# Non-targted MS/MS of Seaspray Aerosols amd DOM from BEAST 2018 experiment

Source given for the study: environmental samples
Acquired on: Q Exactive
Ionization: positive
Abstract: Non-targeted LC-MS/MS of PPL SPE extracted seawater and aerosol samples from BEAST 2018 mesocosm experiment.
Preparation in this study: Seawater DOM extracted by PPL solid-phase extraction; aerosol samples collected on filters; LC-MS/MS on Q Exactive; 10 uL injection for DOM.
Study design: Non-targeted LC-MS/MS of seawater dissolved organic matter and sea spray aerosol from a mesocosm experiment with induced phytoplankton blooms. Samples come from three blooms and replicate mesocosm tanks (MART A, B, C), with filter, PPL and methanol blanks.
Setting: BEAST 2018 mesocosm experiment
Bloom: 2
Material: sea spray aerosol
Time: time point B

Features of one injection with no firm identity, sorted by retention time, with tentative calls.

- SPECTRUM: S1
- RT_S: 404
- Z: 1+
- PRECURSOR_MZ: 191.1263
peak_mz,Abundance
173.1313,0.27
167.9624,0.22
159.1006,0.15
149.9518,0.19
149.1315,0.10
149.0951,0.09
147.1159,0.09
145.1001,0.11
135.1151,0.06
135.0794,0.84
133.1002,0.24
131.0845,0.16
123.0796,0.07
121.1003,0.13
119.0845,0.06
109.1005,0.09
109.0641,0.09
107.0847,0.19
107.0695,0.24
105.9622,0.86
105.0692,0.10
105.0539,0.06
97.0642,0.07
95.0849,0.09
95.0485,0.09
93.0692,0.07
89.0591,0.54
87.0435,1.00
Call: Fragments: 107.0847 C8H11+, 107.0695 C4H11O3+, 89.0591 C4H9O2+, 87.0435 C4H7O2+. Likely formula C9H18O4 ([M+H]+, ion C9H19O4+).

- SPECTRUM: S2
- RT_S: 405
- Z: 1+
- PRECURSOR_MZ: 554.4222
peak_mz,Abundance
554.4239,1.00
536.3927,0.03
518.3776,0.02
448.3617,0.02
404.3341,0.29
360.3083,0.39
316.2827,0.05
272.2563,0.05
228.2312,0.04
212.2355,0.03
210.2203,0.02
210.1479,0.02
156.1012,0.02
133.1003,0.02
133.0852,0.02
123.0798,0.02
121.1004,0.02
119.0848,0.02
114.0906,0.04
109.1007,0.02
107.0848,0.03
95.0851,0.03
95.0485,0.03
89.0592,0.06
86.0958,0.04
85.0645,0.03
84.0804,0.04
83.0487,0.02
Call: Assigned ions: 404.3341 C22H46NO5+, 360.3083 C20H42NO4+, 89.0592 C4H9O2+. Likely formula C28H59NO9 ([M+H]+, ion C28H60NO9+). (p = 0.76).
Possible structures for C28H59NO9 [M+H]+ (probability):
  21% CCCCCCCCCCN(CCOCCOCCOCCO)CCOCCOCCOCCOCCO (in silico)
  79% not listed

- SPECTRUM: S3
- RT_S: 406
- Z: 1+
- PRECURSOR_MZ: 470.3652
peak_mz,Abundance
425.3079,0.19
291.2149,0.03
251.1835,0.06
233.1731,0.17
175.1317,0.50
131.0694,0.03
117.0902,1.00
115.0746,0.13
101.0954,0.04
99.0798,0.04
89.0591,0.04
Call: Neutral losses: C2H7N to 425.3079. Fragments with one fitting formula: 117.0902 C6H13O2+, 115.0746 C6H11O2+.

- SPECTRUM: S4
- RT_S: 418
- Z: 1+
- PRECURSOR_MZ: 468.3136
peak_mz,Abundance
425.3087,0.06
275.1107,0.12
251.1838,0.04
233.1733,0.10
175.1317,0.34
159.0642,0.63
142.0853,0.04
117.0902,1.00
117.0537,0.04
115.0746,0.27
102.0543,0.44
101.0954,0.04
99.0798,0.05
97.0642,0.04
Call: Tentative composition C22H46NO9+. (p = 0.56)

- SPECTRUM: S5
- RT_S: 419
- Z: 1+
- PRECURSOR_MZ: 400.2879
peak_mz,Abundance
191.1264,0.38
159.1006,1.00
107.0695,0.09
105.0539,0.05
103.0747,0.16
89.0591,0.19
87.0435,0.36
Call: Tentative composition C18H42NO8+. This spectrum alone may not be enough to confirm it. (p = 0.67)

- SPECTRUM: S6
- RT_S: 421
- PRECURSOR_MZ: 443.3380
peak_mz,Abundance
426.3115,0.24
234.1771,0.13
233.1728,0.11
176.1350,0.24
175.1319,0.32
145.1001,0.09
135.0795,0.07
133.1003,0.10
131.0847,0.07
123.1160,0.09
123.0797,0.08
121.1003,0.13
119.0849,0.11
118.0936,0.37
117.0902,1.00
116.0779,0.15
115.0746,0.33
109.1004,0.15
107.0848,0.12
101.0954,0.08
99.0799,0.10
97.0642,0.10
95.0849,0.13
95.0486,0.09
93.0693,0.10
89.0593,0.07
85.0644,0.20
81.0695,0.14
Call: Neutral losses: NH3 to 426.3115. Fragments with one fitting formula: 117.0902 C6H13O2+, 115.0746 C6H11O2+, 85.0644 C5H9O+.

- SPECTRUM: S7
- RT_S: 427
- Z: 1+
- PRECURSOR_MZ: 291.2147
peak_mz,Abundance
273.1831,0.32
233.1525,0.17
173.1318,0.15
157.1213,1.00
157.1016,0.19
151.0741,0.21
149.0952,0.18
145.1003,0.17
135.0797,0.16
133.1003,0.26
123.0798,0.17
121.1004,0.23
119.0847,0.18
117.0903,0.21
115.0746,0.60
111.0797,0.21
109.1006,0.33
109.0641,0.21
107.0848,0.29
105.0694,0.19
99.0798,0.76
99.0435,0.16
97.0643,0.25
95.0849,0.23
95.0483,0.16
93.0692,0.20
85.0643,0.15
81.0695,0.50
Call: Likely formula C15H30O5 ([M+H]+, ion C15H31O5+). A better scan would help confirm this. (p = 0.78).
Possible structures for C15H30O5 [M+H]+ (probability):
  26% C=CCOCC(C)OCC(C)OCC(C)OCC(C)O
  19% C=CCOCC(CC)(CO)COCC(CC)(CO)CO
  55% not listed

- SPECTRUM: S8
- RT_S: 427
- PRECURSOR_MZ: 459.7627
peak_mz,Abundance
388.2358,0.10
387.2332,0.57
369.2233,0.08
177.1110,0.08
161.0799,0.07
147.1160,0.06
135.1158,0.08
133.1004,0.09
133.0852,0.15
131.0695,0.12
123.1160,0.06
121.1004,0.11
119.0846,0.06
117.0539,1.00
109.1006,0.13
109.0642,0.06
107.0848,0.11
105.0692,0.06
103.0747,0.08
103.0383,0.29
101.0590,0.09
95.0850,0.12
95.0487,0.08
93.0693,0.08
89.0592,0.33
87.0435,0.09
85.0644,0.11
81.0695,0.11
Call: Fragments with one fitting formula: 117.0539 C5H9O3+, 103.0383 C4H7O3+, 89.0592 C4H9O2+. Often a marker: 89.0592 (polyethylene glycol unit); isomers are possible.

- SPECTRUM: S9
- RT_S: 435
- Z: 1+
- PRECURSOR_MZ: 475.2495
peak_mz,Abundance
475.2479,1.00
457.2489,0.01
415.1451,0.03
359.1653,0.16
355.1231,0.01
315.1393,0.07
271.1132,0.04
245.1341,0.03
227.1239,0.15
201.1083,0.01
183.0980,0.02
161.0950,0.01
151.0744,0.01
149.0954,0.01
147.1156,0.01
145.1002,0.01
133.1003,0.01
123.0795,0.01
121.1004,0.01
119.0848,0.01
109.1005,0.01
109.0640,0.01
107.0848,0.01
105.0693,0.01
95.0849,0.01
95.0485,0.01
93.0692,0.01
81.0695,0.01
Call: Tentative composition C22H36N4NaO6+. This spectrum alone may not be enough to confirm it. (p = 0.67).
Possible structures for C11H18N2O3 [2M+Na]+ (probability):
  30% pentobarbital, CCCC(C)C1(CC)C(=O)NC(=O)NC1=O
  4% CCC(C)C1NC(=O)C2C(O)CCN2C1=O
  3% CC(C)CC1NC(=O)C2C(O)CCN2C1=O
  3% cyclo(L-Leu-L-4-Hyp), CC(C)CC1NC(=O)C2CC(O)CN2C1=O
  60% not listed

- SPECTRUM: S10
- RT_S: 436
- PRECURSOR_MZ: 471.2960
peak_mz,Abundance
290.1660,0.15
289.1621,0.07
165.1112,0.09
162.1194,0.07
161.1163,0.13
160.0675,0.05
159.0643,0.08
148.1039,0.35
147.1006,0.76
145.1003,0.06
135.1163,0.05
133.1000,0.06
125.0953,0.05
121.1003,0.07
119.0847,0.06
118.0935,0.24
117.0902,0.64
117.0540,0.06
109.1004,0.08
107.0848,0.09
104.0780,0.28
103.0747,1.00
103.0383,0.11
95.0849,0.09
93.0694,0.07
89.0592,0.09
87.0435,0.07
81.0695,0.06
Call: Likely formula C21H40O10 ([M+NH4]+, ion C21H44NO10+). What was isolated is the M+1 isotope of that ion. (p = 0.91)

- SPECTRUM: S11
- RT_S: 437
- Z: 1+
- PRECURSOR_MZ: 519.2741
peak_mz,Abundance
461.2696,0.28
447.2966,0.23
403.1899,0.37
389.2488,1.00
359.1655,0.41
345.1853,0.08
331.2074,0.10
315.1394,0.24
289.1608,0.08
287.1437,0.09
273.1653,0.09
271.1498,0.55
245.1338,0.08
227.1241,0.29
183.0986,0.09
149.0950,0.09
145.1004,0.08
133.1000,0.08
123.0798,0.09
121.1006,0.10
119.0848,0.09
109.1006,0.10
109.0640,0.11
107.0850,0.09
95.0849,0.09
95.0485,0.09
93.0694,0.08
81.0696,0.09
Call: Likely formula C23H44O11 ([M+Na]+, ion C23H44NaO11+). Another ion of the same compound would help confirm this. (p = 0.80)

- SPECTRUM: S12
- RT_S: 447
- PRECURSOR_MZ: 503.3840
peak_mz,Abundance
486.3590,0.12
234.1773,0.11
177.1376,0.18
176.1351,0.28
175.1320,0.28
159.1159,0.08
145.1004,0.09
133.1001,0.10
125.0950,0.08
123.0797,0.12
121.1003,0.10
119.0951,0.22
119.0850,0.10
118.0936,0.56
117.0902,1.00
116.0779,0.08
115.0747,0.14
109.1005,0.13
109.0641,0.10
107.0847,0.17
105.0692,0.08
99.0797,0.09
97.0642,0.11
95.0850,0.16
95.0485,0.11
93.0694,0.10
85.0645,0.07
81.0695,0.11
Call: Fragments with one fitting formula: 117.0902 C6H13O2+, 107.0847 C8H11+, 95.0850 C7H11+.

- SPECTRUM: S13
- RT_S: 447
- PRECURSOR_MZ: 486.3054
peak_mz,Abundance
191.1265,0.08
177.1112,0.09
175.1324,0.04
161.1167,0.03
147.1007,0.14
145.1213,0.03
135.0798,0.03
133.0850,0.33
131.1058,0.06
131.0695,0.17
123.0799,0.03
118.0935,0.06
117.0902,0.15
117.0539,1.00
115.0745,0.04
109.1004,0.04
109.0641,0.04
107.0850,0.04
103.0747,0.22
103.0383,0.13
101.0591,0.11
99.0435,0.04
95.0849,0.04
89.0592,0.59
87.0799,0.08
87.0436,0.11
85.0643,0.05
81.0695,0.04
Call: Fragments with one fitting formula: 133.0850 C6H13O3+, 117.0539 C5H9O3+, 89.0592 C4H9O2+. Often a marker: 133.0850 (polyethylene glycol unit), 89.0592 (polyethylene glycol unit); isomers are possible.

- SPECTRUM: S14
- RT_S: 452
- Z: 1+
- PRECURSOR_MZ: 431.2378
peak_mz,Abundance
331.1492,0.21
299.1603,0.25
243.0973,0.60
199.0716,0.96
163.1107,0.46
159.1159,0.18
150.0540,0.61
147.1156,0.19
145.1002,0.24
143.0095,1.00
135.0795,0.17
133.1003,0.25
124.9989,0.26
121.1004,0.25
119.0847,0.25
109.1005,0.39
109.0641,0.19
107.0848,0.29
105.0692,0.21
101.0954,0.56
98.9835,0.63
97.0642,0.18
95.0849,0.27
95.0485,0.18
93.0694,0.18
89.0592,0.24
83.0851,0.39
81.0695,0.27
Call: Ranked ion formulas (unconfirmed): C23H36NaO6+ (94% of fragment height). Fragments with one fitting formula: 163.1107 C11H15O+, 101.0954 C6H13O+, 83.0851 C6H11+.

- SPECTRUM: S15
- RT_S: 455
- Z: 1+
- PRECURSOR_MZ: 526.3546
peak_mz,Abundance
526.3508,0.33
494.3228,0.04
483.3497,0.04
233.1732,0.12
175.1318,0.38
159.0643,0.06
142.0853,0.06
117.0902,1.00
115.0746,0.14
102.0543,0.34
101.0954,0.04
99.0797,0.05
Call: Ranked ion formulas (unconfirmed): C25H52NO10+ (93% of fragment height). Fragments with one fitting formula: 117.0902 C6H13O2+, 115.0746 C6H11O2+, 102.0543 C4H8NO2+.

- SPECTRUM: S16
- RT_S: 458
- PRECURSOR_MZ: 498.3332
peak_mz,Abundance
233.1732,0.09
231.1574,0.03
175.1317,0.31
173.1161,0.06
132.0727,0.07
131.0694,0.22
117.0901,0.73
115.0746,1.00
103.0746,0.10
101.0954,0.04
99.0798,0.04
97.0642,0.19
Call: Tentative composition C24H49O10+. What was isolated is the M+1 isotope of that ion. (p = 0.69)

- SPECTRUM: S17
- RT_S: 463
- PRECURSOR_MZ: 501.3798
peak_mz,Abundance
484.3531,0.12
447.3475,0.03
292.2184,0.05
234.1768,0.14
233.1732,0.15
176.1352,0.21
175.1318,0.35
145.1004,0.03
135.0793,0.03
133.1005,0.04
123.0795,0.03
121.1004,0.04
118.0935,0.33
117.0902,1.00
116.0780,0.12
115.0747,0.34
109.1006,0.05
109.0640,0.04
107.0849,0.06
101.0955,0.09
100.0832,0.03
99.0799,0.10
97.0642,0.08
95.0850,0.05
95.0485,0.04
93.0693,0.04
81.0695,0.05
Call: Ranked ion formulas (unconfirmed): C26H53N4O3S+ (68% of fragment height). Neutral losses: NH3 to 484.3531. Fragments with one fitting formula: 117.0902 C6H13O2+, 115.0747 C6H11O2+, 99.0799 C6H11O+.

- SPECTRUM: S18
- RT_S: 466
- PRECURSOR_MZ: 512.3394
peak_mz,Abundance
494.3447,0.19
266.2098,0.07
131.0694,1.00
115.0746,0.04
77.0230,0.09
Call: Tentative composition C24H50NO10+. (p = 0.59)

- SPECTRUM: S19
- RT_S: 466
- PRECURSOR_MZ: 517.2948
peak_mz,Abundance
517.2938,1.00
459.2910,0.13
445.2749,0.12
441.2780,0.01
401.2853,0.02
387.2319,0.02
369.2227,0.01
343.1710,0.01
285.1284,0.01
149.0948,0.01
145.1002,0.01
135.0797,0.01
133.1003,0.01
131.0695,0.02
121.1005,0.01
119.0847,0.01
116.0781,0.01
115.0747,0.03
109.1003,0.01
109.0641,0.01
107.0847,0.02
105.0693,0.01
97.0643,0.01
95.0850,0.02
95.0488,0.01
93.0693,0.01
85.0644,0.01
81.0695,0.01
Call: Ranked ion formulas (unconfirmed): C30H45O5S+ (100% of fragment height). If C30H45O5S+: fragment formulas: 459.2910 C28H43O3S+, 445.2749 C27H41O3S+, 131.0695 C6H11O3+, 115.0747 C6H11O2+.
